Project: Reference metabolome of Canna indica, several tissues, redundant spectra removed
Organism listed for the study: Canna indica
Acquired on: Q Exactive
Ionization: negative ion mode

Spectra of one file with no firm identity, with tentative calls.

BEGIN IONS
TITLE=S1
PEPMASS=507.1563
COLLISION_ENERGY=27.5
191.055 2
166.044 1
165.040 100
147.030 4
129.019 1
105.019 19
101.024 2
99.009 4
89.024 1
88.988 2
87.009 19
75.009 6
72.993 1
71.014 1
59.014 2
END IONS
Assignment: By mass alone: 105.019 C3H5O4-, 87.009 C3H3O3-, 75.009 C2H3O3-. Formula: undetermined. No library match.

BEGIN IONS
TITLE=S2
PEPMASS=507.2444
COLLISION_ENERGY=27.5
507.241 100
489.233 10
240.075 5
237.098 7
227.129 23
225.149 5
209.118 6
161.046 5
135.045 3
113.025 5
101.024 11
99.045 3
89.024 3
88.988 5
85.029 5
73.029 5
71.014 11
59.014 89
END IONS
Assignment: By mass alone: 113.025 C5H5O3-, 101.024 C4H5O3-, 85.029 C4H5O2-, 73.029 C3H5O2-, 71.014 C3H3O2-, 59.014 C2H3O2-. Formula: undetermined. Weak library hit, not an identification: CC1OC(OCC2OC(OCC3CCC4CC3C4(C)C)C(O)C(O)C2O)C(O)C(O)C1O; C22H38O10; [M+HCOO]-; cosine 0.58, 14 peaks.

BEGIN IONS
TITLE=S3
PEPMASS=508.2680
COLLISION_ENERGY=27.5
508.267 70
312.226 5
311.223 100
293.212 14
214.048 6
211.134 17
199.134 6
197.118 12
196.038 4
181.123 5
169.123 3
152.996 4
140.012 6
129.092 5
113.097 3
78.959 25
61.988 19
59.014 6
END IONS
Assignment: Ion formula C23H43NO9P-; adduct and structure open.

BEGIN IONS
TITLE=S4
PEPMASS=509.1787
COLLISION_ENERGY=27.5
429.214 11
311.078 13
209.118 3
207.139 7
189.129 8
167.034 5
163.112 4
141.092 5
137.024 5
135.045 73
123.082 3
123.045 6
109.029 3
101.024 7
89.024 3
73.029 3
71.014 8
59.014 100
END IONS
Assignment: Losses from the precursor: HPO3 to 429.214. By mass alone: 137.024 C7H5O3-, 123.045 C7H7O2-, 71.014 C3H3O2-, 59.014 C2H3O2-. Formula candidates: C27H30ClN4O2S- (90% of fragment height). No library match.

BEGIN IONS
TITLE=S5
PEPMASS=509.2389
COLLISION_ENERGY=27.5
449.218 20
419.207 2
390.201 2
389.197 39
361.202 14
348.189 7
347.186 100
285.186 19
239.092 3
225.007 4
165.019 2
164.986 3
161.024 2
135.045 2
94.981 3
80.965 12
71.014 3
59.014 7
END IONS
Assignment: Ion formula C26H37O10-; adduct and structure open.

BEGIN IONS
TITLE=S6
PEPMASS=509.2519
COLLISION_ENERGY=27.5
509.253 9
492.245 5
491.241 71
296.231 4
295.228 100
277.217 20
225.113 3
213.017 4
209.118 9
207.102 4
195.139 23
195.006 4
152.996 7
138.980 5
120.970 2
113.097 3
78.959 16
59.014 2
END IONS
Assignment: Best ion formula, uncertain: C23H42O10P-.

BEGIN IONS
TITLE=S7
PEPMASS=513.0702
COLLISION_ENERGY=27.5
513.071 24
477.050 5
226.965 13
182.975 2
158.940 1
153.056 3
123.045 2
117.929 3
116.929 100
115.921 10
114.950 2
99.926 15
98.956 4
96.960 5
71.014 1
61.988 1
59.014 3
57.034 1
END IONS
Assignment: Likely inorganic or metal-containing ion.

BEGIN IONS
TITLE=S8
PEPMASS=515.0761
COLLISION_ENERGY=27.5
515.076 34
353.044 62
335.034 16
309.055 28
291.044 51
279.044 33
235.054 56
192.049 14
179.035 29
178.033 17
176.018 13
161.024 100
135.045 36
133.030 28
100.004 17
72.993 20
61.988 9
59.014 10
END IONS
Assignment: By mass alone: 100.004 C3H2NO3-, 72.993 C2HO3-, 59.014 C2H3O2-. Formula: undetermined. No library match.

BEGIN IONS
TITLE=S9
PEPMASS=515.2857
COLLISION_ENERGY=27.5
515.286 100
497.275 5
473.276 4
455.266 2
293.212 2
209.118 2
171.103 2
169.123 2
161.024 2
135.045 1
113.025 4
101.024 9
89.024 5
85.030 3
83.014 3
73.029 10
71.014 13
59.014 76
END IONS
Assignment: C26H43O10-; most likely C26H44O10 as [M-H]-. No structure assigned.
Annotated peaks: 59.014 C2H3O2-; 71.014 C3H3O2-; 73.029 C3H5O2-; 83.014 C4H3O2-; 85.030 C4H5O2-; 89.024 C3H5O3-; 101.024 C4H5O3-; 113.025 C5H5O3-; 473.276 C24H41O9- (C2H2O lost); 515.286 C26H43O10- precursor

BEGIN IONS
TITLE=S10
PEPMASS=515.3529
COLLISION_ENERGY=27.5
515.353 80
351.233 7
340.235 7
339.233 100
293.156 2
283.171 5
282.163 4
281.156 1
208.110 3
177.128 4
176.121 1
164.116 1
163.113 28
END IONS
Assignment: C35H47O3-; most likely C35H48O3 as [M-H]-. No structure assigned.

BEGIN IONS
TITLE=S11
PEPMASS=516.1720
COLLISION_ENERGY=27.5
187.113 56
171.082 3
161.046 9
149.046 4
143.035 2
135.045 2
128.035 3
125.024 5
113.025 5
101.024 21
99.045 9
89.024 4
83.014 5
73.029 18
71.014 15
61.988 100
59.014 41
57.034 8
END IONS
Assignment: By mass alone: 113.025 C5H5O3-, 101.024 C4H5O3-, 99.045 C5H7O2-, 83.014 C4H3O2-, 73.029 C3H5O2-, 71.014 C3H3O2-, 59.014 C2H3O2-, 57.034 C3H5O-. Formula: undetermined. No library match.

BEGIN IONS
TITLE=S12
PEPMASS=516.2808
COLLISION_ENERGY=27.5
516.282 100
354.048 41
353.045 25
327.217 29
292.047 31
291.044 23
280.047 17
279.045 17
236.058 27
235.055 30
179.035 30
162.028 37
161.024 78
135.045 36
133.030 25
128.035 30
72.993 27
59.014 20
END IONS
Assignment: By mass alone: 128.035 C5H6NO3-, 72.993 C2HO3-, 59.014 C2H3O2-. Formula: undetermined. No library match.

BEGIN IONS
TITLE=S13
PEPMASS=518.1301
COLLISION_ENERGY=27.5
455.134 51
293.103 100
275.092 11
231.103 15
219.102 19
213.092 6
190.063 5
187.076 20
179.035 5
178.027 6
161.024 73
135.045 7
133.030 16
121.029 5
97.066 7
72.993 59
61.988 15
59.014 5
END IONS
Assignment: By mass alone: 121.029 C7H5O2-, 97.066 C6H9O-, 72.993 C2HO3-, 59.014 C2H3O2-. Formula: undetermined. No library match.

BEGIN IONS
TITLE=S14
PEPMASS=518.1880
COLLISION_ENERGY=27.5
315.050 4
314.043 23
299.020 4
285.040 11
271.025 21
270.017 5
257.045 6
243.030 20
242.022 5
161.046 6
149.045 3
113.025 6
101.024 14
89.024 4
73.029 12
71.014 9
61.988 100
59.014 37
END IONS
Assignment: Best ion formula, uncertain: C22H32NO13-.
Annotated peaks: 59.014 C2H3O2-; 71.014 C3H3O2-; 73.029 C3H5O2-; 89.024 C3H5O3-; 101.024 C4H5O3-; 113.025 C5H5O3-; 161.046 C6H9O5-

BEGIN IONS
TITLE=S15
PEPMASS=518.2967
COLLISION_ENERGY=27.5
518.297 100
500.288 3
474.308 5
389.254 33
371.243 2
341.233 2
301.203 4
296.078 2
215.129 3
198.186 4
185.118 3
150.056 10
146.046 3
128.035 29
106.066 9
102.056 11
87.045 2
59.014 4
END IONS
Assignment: Best ion formula, uncertain: C25H44NO10-.
Annotated peaks: 59.014 C2H3O2-; 87.045 C4H7O2-; 102.056 C4H8NO2-; 106.066 C7H8N-; 128.035 C5H6NO3-; 146.046 C5H8NO4-; 150.056 C8H8NO2-; 198.186 C12H24NO-; 215.129 C11H19O4-; 301.203 C16H29O5-; 474.308 C24H44NO8- (CO2 lost); 500.288 C25H42NO9- (H2O lost); 518.297 C25H44NO10- precursor
